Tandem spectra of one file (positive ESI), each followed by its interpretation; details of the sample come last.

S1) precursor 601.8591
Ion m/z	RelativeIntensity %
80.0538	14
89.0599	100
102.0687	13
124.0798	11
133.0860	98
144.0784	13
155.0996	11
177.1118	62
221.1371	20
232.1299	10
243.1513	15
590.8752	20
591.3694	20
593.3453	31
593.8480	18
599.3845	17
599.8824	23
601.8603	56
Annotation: Fragments with one fitting formula: 89.0599 C4H9O2+. Observed at 3.7 min.

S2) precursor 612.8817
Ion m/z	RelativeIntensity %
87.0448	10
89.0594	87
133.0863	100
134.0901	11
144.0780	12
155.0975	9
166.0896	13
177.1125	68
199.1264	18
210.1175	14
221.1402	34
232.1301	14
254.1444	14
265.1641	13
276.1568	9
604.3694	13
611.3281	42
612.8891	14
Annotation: Fragments with one fitting formula: 89.0594 C4H9O2+, 87.0448 C4H7O2+. Observed at 3.7 min.

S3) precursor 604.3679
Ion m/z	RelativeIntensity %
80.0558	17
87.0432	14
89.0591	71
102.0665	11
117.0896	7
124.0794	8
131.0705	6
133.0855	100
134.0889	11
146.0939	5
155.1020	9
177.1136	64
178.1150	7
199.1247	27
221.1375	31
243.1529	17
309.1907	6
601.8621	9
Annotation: Ion formula C30H54NO11+; adduct and structure open. A better scan would help confirm this. Observed at 3.7 min.
Peaks: 87.0432 C4H7O2+; 89.0591 C4H9O2+; 131.0705 C6H11O3+; 177.1136 C11H15NO+•; 221.1375 C10H21O5+; 309.1907 C14H29O7+

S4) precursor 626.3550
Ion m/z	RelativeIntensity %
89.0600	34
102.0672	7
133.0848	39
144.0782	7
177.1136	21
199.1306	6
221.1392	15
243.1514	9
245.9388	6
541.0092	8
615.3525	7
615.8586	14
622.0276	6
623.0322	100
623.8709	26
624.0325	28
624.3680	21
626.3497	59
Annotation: Best ion formula, uncertain: C30H53NNaO11+. This ion alone may not settle the call. Observed at 3.7 min.

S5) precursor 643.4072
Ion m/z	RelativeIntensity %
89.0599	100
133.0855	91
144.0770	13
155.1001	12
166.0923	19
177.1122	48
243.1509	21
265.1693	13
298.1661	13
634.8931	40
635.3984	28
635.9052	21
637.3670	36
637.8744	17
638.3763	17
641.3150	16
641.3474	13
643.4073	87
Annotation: Best ion formula, uncertain: C34H59O11+. A better scan would help confirm this. Observed at 3.7 min.

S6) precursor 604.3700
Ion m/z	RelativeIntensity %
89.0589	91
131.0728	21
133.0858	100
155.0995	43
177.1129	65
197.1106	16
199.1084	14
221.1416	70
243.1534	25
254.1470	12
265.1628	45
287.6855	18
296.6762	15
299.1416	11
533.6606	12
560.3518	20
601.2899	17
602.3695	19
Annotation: Best ion formula, uncertain: C30H54NO11+. A better scan would help confirm this. Observed at 3.7 min.
Peaks: 89.0589 C4H9O2+; 131.0728 C9H9N+•; 221.1416 C13H19NO2+•; 265.1628 C12H25O6+; 299.1416 C22H19O+; 560.3518 C29H52O10+•

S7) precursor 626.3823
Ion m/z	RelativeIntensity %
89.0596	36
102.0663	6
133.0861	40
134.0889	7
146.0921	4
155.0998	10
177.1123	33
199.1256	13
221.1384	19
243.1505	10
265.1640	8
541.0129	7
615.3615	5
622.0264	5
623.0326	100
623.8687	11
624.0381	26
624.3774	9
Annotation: Fragments with one fitting formula: 89.0596 C4H9O2+. Observed at 3.7 min.

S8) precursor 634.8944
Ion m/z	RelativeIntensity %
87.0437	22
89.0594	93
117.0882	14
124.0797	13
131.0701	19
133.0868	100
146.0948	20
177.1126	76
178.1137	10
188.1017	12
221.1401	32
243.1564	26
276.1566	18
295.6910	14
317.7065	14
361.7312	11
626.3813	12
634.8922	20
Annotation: Fragments with one fitting formula: 89.0594 C4H9O2+, 87.0437 C4H7O2+. Observed at 3.7 min.

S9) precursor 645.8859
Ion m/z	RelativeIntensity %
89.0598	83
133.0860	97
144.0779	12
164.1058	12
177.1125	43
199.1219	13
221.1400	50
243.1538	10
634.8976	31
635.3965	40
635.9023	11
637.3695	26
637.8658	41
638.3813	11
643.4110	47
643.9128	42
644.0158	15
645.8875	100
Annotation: Fragments with one fitting formula: 89.0598 C4H9O2+. Observed at 3.7 min.

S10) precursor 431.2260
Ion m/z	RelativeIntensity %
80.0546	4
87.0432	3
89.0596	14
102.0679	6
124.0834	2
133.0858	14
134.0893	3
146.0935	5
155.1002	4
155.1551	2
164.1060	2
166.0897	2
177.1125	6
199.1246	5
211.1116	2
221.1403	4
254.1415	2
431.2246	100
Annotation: Best ion formula, uncertain: C19H36NaO9+. This ion alone may not settle the call. Observed at 3.7 min.
Peaks: 87.0432 C4H7O2+; 89.0596 C4H9O2+; 177.1125 C8H17O4+; 211.1116 C15H15O+; 431.2246 precursor

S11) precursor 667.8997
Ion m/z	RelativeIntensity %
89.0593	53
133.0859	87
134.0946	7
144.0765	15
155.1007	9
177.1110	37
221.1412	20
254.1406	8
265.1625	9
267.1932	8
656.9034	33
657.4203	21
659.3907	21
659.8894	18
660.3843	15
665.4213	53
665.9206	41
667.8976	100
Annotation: Fragments with one fitting formula: 89.0593 C4H9O2+. Observed at 3.8 min.

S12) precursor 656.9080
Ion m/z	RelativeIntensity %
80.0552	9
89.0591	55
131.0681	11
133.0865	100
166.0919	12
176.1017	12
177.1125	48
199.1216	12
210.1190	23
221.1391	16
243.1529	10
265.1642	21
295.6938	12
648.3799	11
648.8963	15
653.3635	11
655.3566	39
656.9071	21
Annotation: Fragments with one fitting formula: 89.0591 C4H9O2+. Observed at 3.8 min.

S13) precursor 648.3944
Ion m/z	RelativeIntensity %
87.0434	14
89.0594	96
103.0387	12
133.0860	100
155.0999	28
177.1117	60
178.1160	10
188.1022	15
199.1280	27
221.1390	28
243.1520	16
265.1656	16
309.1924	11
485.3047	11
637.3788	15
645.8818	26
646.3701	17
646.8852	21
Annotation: Best ion formula, uncertain: C32H58NO12+. A better scan would help confirm this. Observed at 3.8 min.
Peaks: 87.0434 C4H7O2+; 89.0594 C4H9O2+; 103.0387 C4H7O3+; 177.1117 C8H17O4+; 221.1390 C10H21O5+; 265.1656 C12H25O6+; 309.1924 C17H27NO4+•

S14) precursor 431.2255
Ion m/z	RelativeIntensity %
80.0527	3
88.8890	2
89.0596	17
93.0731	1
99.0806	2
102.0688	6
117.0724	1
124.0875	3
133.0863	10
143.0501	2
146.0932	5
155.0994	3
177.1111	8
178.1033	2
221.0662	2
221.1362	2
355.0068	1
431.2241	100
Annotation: Fragments with one fitting formula: 99.0806 C6H11O+, 89.0596 C4H9O2+. Observed at 3.8 min.

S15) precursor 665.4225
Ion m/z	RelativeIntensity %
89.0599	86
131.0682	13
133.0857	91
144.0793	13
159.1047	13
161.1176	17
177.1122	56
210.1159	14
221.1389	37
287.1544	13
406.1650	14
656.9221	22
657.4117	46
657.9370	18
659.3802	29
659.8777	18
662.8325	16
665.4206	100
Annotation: Best ion formula, uncertain: C32H66KO11+. A better scan would help confirm this. Observed at 3.8 min.

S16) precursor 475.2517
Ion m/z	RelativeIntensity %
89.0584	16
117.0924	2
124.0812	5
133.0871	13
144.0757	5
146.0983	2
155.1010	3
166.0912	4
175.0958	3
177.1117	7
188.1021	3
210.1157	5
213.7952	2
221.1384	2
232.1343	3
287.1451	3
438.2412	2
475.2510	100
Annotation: Best ion formula, uncertain: C21H40NaO10+. This ion alone may not settle the call. Observed at 3.8 min.

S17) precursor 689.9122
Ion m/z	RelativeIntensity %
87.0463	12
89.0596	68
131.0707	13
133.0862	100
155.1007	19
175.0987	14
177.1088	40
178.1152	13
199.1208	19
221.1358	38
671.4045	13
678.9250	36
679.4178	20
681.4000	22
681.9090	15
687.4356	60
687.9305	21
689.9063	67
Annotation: Fragments with one fitting formula: 131.0707 C6H11O3+, 89.0596 C4H9O2+. Observed at 3.8 min.

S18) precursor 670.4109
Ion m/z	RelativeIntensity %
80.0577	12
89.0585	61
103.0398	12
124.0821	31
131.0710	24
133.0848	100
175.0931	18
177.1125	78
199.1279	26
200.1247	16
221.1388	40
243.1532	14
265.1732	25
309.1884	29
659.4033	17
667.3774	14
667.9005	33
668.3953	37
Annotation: Fragments with one fitting formula: 131.0710 C6H11O3+, 103.0398 C4H7O3+. Observed at 3.8 min.

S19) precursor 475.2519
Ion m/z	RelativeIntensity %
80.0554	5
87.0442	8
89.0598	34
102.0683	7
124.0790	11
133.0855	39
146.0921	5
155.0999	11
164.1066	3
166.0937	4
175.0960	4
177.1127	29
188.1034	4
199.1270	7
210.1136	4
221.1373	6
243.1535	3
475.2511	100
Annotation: Best ion formula, uncertain: C21H40NaO10+. This ion alone may not settle the call. Observed at 3.8 min.
Peaks: 87.0442 C4H7O2+; 89.0598 C4H9O2+; 175.0960 C8H15O4+; 177.1127 C8H17O4+; 221.1373 C10H21O5+; 475.2511 precursor

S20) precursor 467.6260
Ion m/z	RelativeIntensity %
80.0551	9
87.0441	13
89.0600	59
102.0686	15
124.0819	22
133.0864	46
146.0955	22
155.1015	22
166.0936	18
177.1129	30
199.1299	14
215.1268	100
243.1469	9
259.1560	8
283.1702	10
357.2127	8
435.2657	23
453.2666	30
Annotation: Fragments with one fitting formula: 146.0955 C10H12N+, 89.0600 C4H9O2+, 87.0441 C4H7O2+. Observed at 3.8 min.

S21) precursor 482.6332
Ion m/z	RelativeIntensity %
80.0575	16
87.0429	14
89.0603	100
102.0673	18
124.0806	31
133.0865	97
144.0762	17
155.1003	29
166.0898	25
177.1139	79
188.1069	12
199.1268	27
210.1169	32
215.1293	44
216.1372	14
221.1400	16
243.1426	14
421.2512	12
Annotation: Fragments with one fitting formula: 144.0762 C5H10N3O2+, 89.0603 C4H9O2+, 87.0429 C4H7O2+. Observed at 3.8 min.

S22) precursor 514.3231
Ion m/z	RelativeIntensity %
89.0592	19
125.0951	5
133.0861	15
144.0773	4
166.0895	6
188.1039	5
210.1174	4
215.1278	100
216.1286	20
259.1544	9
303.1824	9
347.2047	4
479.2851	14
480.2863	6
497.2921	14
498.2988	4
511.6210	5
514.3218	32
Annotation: Ion C23H48NO11+, likely [M+NH4]+ of C23H44O11; structure open. Observed at 3.9 min.
Peaks: 89.0592 C4H9O2+; 125.0951 C8H13O+; 215.1278 C11H19O4+; 259.1544 C13H23O5+; 479.2851 C23H43O10+ (loss of H2O + NH3); 497.2921 C23H45O11+ (loss of NH3); 514.3218 precursor

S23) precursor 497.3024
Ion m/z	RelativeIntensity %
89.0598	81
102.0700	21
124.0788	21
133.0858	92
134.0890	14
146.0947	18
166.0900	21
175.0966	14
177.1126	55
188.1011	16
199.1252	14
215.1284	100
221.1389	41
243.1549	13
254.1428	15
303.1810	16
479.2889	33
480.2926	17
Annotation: Neutral losses: H2O to 479.2889. Fragments with one fitting formula: 89.0598 C4H9O2+. Observed at 3.9 min.

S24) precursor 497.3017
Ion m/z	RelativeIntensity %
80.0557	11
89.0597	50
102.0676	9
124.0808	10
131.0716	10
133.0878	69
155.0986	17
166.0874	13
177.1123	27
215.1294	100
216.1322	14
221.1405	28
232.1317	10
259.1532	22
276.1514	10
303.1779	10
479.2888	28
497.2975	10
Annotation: Neutral losses: H2O to 479.2888. Fragments with one fitting formula: 89.0597 C4H9O2+. Observed at 3.9 min.

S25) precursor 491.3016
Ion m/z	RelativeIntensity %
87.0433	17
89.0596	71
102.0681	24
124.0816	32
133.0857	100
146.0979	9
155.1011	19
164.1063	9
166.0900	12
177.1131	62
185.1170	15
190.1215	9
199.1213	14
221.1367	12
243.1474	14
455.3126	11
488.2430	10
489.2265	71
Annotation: Fragments with one fitting formula: 89.0596 C4H9O2+, 87.0433 C4H7O2+. Observed at 3.9 min.

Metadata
Sample origin: Homo sapiens
Instrument: maXis impact HD
Sample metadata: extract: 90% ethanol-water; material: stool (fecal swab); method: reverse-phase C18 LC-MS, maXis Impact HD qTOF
Title: American Gut Phase 1 - Metabolomics
Accession: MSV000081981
